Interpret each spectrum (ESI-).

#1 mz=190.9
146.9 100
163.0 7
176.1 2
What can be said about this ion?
Reads as inorganic or metal-containing ion. (p = 0.65). tR 5.2 min. Collision energy 35.

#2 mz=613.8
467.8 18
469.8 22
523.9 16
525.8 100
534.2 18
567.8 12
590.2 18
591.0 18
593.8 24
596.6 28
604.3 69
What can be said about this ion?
Reads as inorganic or metal-containing ion. (p = 0.65) The spectrum may be mixed. tR 5.3 min. Collision energy 35.

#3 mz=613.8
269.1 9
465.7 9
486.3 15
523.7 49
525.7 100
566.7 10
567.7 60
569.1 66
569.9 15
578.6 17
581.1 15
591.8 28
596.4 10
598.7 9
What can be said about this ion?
Reads as inorganic or metal-containing ion. (p = 0.65) The spectrum may be mixed. tR 5.3 min. Collision energy 35.

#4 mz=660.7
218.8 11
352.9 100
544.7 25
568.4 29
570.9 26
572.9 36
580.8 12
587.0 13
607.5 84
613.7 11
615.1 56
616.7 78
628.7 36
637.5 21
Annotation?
Reads as inorganic or metal-containing ion. (p = 0.65). tR 6.7 min. Collision energy 35.

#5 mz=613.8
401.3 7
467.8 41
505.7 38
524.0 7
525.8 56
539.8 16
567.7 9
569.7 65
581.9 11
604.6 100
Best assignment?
Reads as inorganic or metal-containing ion. (p = 0.65) The spectrum may be mixed. tR 7.1 min. Collision energy 35.

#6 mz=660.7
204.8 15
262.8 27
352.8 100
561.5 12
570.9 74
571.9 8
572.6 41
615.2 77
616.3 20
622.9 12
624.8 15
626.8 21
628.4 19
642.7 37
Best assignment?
Reads as inorganic or metal-containing ion. (p = 0.65). tR 7.4 min. Collision energy 35.

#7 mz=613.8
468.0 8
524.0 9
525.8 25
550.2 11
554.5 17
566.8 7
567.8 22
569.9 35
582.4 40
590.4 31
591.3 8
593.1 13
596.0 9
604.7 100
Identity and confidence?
Reads as inorganic or metal-containing ion. (p = 0.65). tR 8.1 min. Collision energy 35.

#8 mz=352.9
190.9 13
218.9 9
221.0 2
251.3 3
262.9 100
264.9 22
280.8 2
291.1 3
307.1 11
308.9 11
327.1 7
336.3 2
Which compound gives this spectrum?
Reads as inorganic or metal-containing ion. (p = 0.65). tR 8.4 min. Collision energy 35.

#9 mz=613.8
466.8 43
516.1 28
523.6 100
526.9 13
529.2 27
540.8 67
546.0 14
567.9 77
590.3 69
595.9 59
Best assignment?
Reads as inorganic or metal-containing ion. (p = 0.65). tR 8.8 min. Collision energy 35.

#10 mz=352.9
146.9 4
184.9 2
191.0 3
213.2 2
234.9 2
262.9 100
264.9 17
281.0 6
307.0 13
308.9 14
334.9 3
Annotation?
Reads as inorganic or metal-containing ion. (p = 0.65). tR 9.0 min. Collision energy 35.

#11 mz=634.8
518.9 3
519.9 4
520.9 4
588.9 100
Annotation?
Reads as inorganic or metal-containing ion. (p = 0.65). tR 9.5 min. Collision energy 35.

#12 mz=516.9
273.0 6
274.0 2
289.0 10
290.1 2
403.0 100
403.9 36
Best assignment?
Reads as inorganic or metal-containing ion. (p = 0.65). tR 9.6 min. Collision energy 35.

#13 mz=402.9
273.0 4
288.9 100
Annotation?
Reads as inorganic or metal-containing ion. This scan alone may not settle the call. (p = 0.78). tR 9.7 min. Collision energy 35.

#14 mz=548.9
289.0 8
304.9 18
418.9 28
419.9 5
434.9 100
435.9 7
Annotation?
Reads as inorganic or metal-containing ion. (p = 0.65). tR 9.7 min. Collision energy 35.

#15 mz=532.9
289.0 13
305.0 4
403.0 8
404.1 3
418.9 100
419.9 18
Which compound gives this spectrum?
Reads as inorganic or metal-containing ion. (p = 0.65). tR 9.8 min. Collision energy 35.

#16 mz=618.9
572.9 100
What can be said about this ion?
Reads as inorganic or metal-containing ion. (p = 0.80). tR 9.9 min. Collision energy 35.

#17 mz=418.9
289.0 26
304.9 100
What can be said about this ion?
Reads as inorganic or metal-containing ion. This scan alone may not settle the call. (p = 0.78). tR 10.0 min. Collision energy 35.

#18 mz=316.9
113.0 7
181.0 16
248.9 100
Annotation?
Reads as inorganic or metal-containing ion. (p = 0.65). tR 10.5 min. Collision energy 35.

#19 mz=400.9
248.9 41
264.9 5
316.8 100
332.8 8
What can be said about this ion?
Reads as inorganic or metal-containing ion. (p = 0.65). tR 10.5 min. Collision energy 35.

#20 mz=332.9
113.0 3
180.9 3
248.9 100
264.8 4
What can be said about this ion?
Reads as inorganic or metal-containing ion. (p = 0.65). tR 10.5 min. Collision energy 35.

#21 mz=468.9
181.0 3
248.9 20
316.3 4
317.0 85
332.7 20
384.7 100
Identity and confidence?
Reads as inorganic or metal-containing ion. (p = 0.65). tR 10.5 min. Collision energy 35.

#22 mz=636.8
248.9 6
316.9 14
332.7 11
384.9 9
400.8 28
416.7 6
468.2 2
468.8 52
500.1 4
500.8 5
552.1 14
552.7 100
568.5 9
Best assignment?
Reads as inorganic or metal-containing ion. (p = 0.65). tR 10.6 min. Collision energy 35.

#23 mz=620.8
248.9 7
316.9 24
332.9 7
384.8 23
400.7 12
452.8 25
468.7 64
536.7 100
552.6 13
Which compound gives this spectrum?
Reads as inorganic or metal-containing ion. (p = 0.65). tR 10.6 min. Collision energy 35.

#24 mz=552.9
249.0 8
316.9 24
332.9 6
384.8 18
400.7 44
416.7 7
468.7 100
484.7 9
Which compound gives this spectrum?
Reads as inorganic or metal-containing ion. (p = 0.65). tR 10.6 min. Collision energy 35.

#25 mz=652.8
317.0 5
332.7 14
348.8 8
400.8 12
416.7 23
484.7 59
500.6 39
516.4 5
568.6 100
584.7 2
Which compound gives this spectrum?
Reads as inorganic or metal-containing ion. (p = 0.65). tR 10.7 min. Collision energy 35.

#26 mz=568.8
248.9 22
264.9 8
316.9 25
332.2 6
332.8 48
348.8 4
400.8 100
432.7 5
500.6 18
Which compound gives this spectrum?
Reads as inorganic or metal-containing ion. (p = 0.65). tR 10.7 min. Collision energy 35.

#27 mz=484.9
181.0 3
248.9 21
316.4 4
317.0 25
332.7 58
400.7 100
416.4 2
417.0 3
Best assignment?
Reads as inorganic or metal-containing ion. (p = 0.65). tR 10.7 min. Collision energy 35.

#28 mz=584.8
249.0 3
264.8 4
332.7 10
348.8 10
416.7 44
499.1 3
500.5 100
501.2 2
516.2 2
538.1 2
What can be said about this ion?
Reads as inorganic or metal-containing ion. (p = 0.65). tR 10.8 min. Collision energy 35.

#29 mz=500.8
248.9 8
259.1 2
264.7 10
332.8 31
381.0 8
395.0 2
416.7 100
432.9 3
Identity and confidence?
Reads as inorganic or metal-containing ion. (p = 0.65). tR 10.8 min. Collision energy 35.

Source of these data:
Listed for the study as a whole: food metagenome, blank sample
Acquired on: LTQ-FT (Thermo Fisher Scientific)
Sample: food: Yogurt; organism: food metagenome
Data set: Untargeted metabolome analysis of foods using LC-MS (1)
